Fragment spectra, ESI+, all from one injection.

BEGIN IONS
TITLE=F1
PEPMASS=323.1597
81.068 46
98.068 51
123.043 48 C7H7O2+
124.076 513 C7H10NO+
130.062 45
136.076 647 C8H10NO+
137.079 91
140.069 59
164.072 999
165.072 76
182.080 998 C9H12NO3+
183.085 158
209.093 53 C10H13N2O3+
212.056 48 C9H10NO5+
244.142 48
252.126 45
308.154 56
313.073 62
END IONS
Tentative composition C16H23N2O5+. Confidence 0.51. Elutes at 2.5 min.

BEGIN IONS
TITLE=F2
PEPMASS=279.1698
86.096 112 C5H12N+
103.056 46
110.062 23
120.080 999 C8H10N+
121.083 104
233.163 97 C14H21N2O+
265.129 25
279.169 595 C15H23N2O3+ (precursor)
END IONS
[M+H]+ of C15H22N2O3; a weak lead is 2-[[(2S)-2-amino-3-phenylpropanoyl]amino]hexanoic acid, CCCCC(NC(=O)C(N)Cc1ccccc1)C(=O)O or something close to it. Class: Carboxylic acids and derivatives. This scan alone may not settle the call. Confidence 0.52. Elutes at 2.4 min.

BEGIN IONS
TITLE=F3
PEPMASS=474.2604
123.043 441 C5H5N3O+•
124.038 20
124.058 17
136.015 16
137.065 16
145.027 20 C9H5O2+
162.023 17
164.068 23
165.054 94 C9H9O3+
185.104 17
201.087 17
222.114 392 C12H16NO3+
223.119 44
236.129 43 C13H18NO3+
310.229 16
456.256 33
472.248 53
474.261 999 C25H36N3O6+ (precursor)
END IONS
[M+H]+ of C25H35N3O6, probably Di-dihydrocaffeoyl spermidine, O=C(CCc1ccc(O)c(O)c1)NCCCCNCCCNC(=O)CCc1ccc(O)c(O)c1. Class: Phenols. Confidence 0.76. Elutes at 2.3 min.
Structure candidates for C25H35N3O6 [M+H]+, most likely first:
  76% Di-dihydrocaffeoyl spermidine, O=C(CCc1ccc(O)c(O)c1)NCCCCNCCCNC(=O)CCc1ccc(O)c(O)c1
  6% NCCCCN(CCCNC(=O)CCc1ccc(O)c(O)c1)C(=O)CCc1ccc(O)c(O)c1
  3% NCCCNCCCCN(C(=O)CCc1ccc(O)c(O)c1)C(=O)CCc1ccc(O)c(O)c1
  3% NCCCN(CCCCNC(=O)CCc1ccc(O)c(O)c1)C(=O)CCc1ccc(O)c(O)c1
  12% none of these

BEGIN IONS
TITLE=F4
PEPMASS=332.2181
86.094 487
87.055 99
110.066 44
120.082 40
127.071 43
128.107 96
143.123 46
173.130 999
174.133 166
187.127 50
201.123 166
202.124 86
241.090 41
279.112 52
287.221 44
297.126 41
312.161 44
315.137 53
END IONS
Likely formula C15H29N3O5 ([M+H]+, ion C15H30N3O5+). Elutes at 2.5 min.

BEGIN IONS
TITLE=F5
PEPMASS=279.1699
86.096 107 C5H12N+
120.080 999 C8H10N+
121.080 92
133.099 53
141.101 38
150.034 43
158.118 40
161.059 38
176.104 43
181.086 43 C10H13O3+
183.154 49
187.104 47
228.093 58
233.165 124 C14H21N2O+
255.025 49
261.168 66
269.191 62
279.171 234 C15H23N2O3+ (precursor)
END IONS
Likely formula C15H22N2O3 ([M+H]+, ion C15H23N2O3+). This scan alone may not settle the call. Confidence 0.82. Elutes at 2.4 min.

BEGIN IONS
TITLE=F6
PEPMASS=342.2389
86.095 228
126.057 47
183.148 223 C10H19N2O+
185.164 275 C10H21N2O+
186.174 36
199.181 98 C11H23N2O+
211.146 215
213.160 246 C11H21N2O2+
214.166 25
227.177 61
229.154 999 C11H21N2O3+
230.158 130
231.170 83 C11H23N2O3+
245.187 54 C12H25N2O3+
246.186 20
276.174 21
340.225 27
342.238 658 C17H32N3O4+ (precursor)
END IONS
[M+H]+ of C17H31N3O4; a weak lead is diprotin A, CCC(C)C(N)C(=O)N1CCCC1C(=O)NC(C(=O)O)C(C)CC or something close to it. Class: Carboxylic acids and derivatives. Confidence 0.61. Elutes at 2.5 min.
Structure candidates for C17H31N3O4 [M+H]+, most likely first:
  16% diprotin A, CCC(C)C(N)C(=O)N1CCCC1C(=O)NC(C(=O)O)C(C)CC
  84% none of these

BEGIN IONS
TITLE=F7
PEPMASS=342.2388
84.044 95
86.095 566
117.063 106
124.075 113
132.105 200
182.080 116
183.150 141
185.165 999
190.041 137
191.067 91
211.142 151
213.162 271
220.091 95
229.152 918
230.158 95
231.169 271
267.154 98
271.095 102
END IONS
Composition C17H32N3O4+; not identified further. This scan alone may not settle the call. Elutes at 2.5 min.

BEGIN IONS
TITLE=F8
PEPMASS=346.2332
86.099 339
101.072 213 C4H9N2O+
129.073 84
142.124 178
153.061 98
169.055 87
187.143 999 C9H19N2O2+
188.145 112
189.069 101 C15H9+
190.110 108 C11H14N2O+•
194.073 98
207.066 91
215.141 122 C13H17N3+•
216.154 91
217.089 84
222.104 91
339.168 101
344.709 91
END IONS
Tentative composition C16H32N3O5+. Confidence 0.55. Elutes at 2.4 min.
Structure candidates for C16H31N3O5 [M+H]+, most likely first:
  16% Thr-Leu-Ile, CCC(C)C(NC(=O)C(CC(C)C)NC(=O)C(N)C(C)O)C(=O)O
  10% Thr-Ile-Ile, CCC(C)C(NC(=O)C(NC(=O)C(N)C(C)O)C(C)CC)C(=O)O
  7% Thr-Ile-Leu, CCC(C)C(NC(=O)C(N)C(C)O)C(=O)NC(CC(C)C)C(=O)O
  4% Thr-Leu-Leu, CC(C)CC(NC(=O)C(CC(C)C)NC(=O)C(N)C(C)O)C(=O)O
  63% none of these

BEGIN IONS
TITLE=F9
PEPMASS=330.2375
86.095 204
86.108 122
87.098 118
127.114 92
128.108 115 C7H14NO+
129.103 102
132.105 223
149.044 89
149.061 99
159.113 82 C7H15N2O2+
173.128 999 C8H17N2O2+
186.169 82
190.118 85 C7H16N3O3+
199.139 82
201.119 319
223.165 92 C9H23N2O4+
259.095 89
287.024 92
END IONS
Likely formula C16H31N3O4 ([M+H]+, ion C16H32N3O4+). This scan alone may not settle the call. Confidence 0.70. Elutes at 2.5 min.
Structure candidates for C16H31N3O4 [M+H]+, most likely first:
  18% Val-Val-Ile, CCC(C)C(NC(=O)C(NC(=O)C(N)C(C)C)C(C)C)C(=O)O
  3% COC(=O)C(NC(=O)C(NC(=O)C(N)C(C)C)C(C)C)C(C)C
  79% none of these

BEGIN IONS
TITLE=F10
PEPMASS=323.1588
96.079 100
98.973 115
120.079 115
121.079 97
124.076 999 C7H10NO+
125.082 77
129.111 94
139.059 103 C4H11O5+
143.097 112
161.075 100
168.091 94
200.103 94
213.099 80
216.121 88
233.083 85
246.146 88
248.120 82
286.077 82
END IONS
Likely formula C16H22N2O5 ([M+H]+, ion C16H23N2O5+). This scan alone may not settle the call. Confidence 0.73. Elutes at 2.4 min.

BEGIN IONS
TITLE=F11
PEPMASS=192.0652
91.053 34
117.059 28
118.070 47
128.049 147 C9H6N+
129.053 47
132.045 39
146.059 999 C9H8NO+
147.042 27
164.013 26
167.969 27
174.010 22
174.055 129 C10H8NO2+
192.066 104 C10H10NO3+ (precursor)
END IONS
[M+H]+ of C10H9NO3, probably (2-oxo-2,3-dihydro-1H-indol-3-yl)acetic acid, O=C(O)CC1C(O)=Nc2ccccc21. Class: Indoles and derivatives. Confidence 0.76. Elutes at 2.3 min.
Structure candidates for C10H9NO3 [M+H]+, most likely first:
  76% (2-oxo-2,3-dihydro-1H-indol-3-yl)acetic acid, O=C(O)CC1C(O)=Nc2ccccc21
  3% 4-hydroxy-1,2-dihydroquinoline-2-carboxylic acid, O=C(O)C1C=C(O)c2ccccc2N1
  21% none of these

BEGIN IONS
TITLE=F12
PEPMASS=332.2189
86.099 80
101.024 34
120.083 50
132.080 26
149.061 100
163.037 26
173.128 999 C8H17N2O2+
174.132 156
201.124 615 C9H17N2O3+
201.157 50
209.133 51
229.153 37
240.097 26
245.184 130 C12H25N2O3+
312.100 34
314.138 30
329.129 27
332.219 91 C15H30N3O5+ (precursor)
END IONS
Tentative composition C15H30N3O5+. This scan alone may not settle the call. Confidence 0.83. Elutes at 2.5 min.
Structure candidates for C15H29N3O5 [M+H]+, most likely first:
  16% Ser-Leu-Leu, CC(C)CC(NC(=O)C(CC(C)C)NC(=O)C(N)CO)C(=O)O
  12% Ser-Ile-Ile, CCC(C)C(NC(=O)C(NC(=O)C(N)CO)C(C)CC)C(=O)O
  8% Ser-Leu-Ile, CCC(C)C(NC(=O)C(CC(C)C)NC(=O)C(N)CO)C(=O)O
  6% Ser-Ile-Leu, CCC(C)C(NC(=O)C(N)CO)C(=O)NC(CC(C)C)C(=O)O
  3% Thr-Val-Leu, CC(C)CC(NC(=O)C(NC(=O)C(N)C(C)O)C(C)C)C(=O)O
  55% none of these

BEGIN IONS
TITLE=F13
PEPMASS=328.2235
86.096 229 C5H12N+
101.068 64
110.072 73 C5H8N3+
111.056 68
117.074 73
118.087 66
119.089 79
131.051 64
183.154 95
195.075 64
197.130 86
207.103 93
212.149 73
215.093 64
215.140 999 C10H19N2O3+
216.143 73
229.154 73 C11H21N2O3+
328.228 304
END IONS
Likely formula C16H29N3O4 ([M+H]+, ion C16H30N3O4+). Confidence 0.82. Elutes at 2.4 min.
Structure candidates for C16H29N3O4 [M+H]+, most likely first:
  39% Ile-Pro-Val, CCC(C)C(N)C(=O)N1CCCC1C(=O)NC(C(=O)O)C(C)C
  11% Leu-Pro-Val, CC(C)CC(N)C(=O)N1CCCC1C(=O)NC(C(=O)O)C(C)C
  50% none of these

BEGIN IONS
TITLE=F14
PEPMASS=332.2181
86.032 92
86.096 266 C5H12N+
103.047 95
120.077 89 C3H10N3O2+
123.046 150
128.106 215
132.079 85
132.100 232
155.124 78
157.098 85 C7H13N2O2+
173.129 999 C8H17N2O2+
174.131 109
175.132 102
201.126 215 C12H15N3+•
231.048 109
248.057 82
271.150 116
275.105 150
END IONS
Likely formula C15H29N3O5 ([M+H]+, ion C15H30N3O5+). Confidence 0.71. Elutes at 2.5 min.
Structure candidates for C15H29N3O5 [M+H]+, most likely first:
  22% Ser-Leu-Leu, CC(C)CC(NC(=O)C(CC(C)C)NC(=O)C(N)CO)C(=O)O
  16% Ser-Ile-Ile, CCC(C)C(NC(=O)C(NC(=O)C(N)CO)C(C)CC)C(=O)O
  11% Ser-Leu-Ile, CCC(C)C(NC(=O)C(CC(C)C)NC(=O)C(N)CO)C(=O)O
  8% Ser-Ile-Leu, CCC(C)C(NC(=O)C(N)CO)C(=O)NC(CC(C)C)C(=O)O
  4% Thr-Val-Leu, CC(C)CC(NC(=O)C(NC(=O)C(N)C(C)O)C(C)C)C(=O)O
  39% none of these

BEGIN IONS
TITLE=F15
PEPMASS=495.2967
112.113 93 C7H14N+
129.140 84 C7H17N2+
136.074 84
155.115 126
166.069 74
225.078 130
226.101 84
229.154 78 C11H21N2O3+
239.085 66 C19H11+
311.162 89 C18H21N3O2+•
324.152 76
325.163 78 C18H21N4O2+
338.041 87
369.180 64 C21H25N2O4+
386.654 70
421.213 101 C25H29N2O4+
449.121 70
495.294 999 C28H39N4O4+ (precursor)
END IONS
Tentative composition C28H39N4O4+. The call may need more than this one scan. Confidence 0.53. Elutes at 2.4 min.
